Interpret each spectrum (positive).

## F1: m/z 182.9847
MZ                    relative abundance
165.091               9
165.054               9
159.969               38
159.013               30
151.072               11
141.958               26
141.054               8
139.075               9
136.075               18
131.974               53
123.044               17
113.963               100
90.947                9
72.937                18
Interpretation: Reads as iron adduct ion (FeC5H7N2O2+). Estimated probability 0.93. RT = 0.4 min

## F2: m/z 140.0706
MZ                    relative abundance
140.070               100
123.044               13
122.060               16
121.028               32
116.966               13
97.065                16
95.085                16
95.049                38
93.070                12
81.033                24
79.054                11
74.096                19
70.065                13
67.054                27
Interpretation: Ion formula probably C7H10NO2+. A better scan would help confirm this. Estimated probability 0.85. RT = 0.5 min.
Peaks:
  m/z 67.054 C5H7+ (C2H3NO2 lost)
  m/z 70.065 C4H8N+ (C3H2O2 lost)
  m/z 79.054 C6H7+ (CH3NO2 lost)
  m/z 81.033 C5H5O+ (C2H5NO lost)
  m/z 95.049 C6H7O+ (CH3NO lost)
  m/z 97.065 C6H9O+ (HNCO lost)
  m/z 122.060 C7H8NO+ (H2O lost)
  m/z 123.044 C7H7O2+ (NH3 lost)
  m/z 140.070 C7H10NO2+ precursor

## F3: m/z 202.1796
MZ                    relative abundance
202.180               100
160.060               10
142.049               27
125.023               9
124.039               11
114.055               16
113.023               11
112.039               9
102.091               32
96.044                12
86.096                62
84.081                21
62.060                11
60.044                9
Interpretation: Ion formula probably C11H24NO2+. Estimated probability 0.63. RT = 0.5 min.
Peaks:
  m/z 60.044 C2H6NO+
  m/z 62.060 C2H8NO+
  m/z 84.081 C5H10N+
  m/z 86.096 C5H12N+
  m/z 102.091 C5H12NO+
  m/z 202.180 C11H24NO2+ precursor

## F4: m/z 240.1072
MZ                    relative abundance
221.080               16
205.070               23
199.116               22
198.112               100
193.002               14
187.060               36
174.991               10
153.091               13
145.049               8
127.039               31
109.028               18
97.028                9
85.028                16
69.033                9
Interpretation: Likely formula C8H14O7 ([M+NH4]+, ion C8H18NO7+). RT = 0.4 min

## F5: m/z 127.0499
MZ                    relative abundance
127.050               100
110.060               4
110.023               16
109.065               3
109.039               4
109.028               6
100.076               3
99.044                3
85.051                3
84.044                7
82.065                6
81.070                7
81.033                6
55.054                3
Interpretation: Likely formula C5H6N2O2 ([M+H]+, ion C5H7N2O2+). RT = 0.4 min

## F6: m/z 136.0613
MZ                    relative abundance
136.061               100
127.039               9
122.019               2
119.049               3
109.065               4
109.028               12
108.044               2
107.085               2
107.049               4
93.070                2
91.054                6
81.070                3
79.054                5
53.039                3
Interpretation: Ion formula probably C5H6N5+. RT = 0.4 min

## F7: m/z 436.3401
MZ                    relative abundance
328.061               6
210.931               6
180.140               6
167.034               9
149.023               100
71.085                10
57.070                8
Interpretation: Likely formula C26H42O4 ([M+NH4]+, ion C26H46NO4+). Class: Benzene and substituted derivatives. Estimated probability 0.92. RT = 0.4 min.
Peaks:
  m/z 57.070 C4H9+
  m/z 71.085 C5H11+
  m/z 149.023 C8H5O3+
  m/z 167.034 C8H7O4+
Candidates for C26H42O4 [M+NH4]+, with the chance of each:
  0.11 Dinonyl phthalate, CCCCCCCCCOC(=O)c1ccccc1C(=O)OCCCCCCCCC
  0.05 Octyl decyl phthalate, CCCCCCCCCCOC(=O)c1ccccc1C(=O)OCCCCCCCC
  0.04 1-O-heptyl 2-O-undecyl benzene-1,2-dicarboxylate, CCCCCCCCCCCOC(=O)c1ccccc1C(=O)OCCCCCCC
  0.03 bis(2-ethylheptyl) benzene-1,2-dicarboxylate, CCCCCC(CC)COC(=O)c1ccccc1C(=O)OCC(CC)CCCCC
  0.77 none of these

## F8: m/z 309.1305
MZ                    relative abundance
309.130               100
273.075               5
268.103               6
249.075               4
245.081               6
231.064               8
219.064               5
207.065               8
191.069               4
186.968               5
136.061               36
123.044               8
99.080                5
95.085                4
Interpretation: Likely formula C12H16N6O4 ([M+H]+, ion C12H17N6O4+). A better scan would help confirm this. Estimated probability 0.73. RT = 0.4 min.
Peaks:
  m/z 95.085 C7H11+
  m/z 99.080 C6H11O+
  m/z 123.044 C7H7O2+
  m/z 136.061 C5H6N5+
  m/z 219.064 C10H9N3O3+•
  m/z 231.064 C11H9N3O3+•
  m/z 268.103 C10H14N5O4+ (C2H3N lost)
  m/z 309.130 C12H17N6O4+ precursor
Candidates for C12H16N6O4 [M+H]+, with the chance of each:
  0.22 NECA, CCNC(=O)C1OC(n2cnc3c(N)ncnc32)C(O)C1O
  0.78 none of these

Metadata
Organism or sample type: Alternaria
Mass spectrometer: Q Exactive
Method: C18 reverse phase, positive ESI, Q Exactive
Extract: ethyl acetate
Time: 3 weeks
Material: fungal culture extract
Project: Chemical and Genetic Fungal Diversity
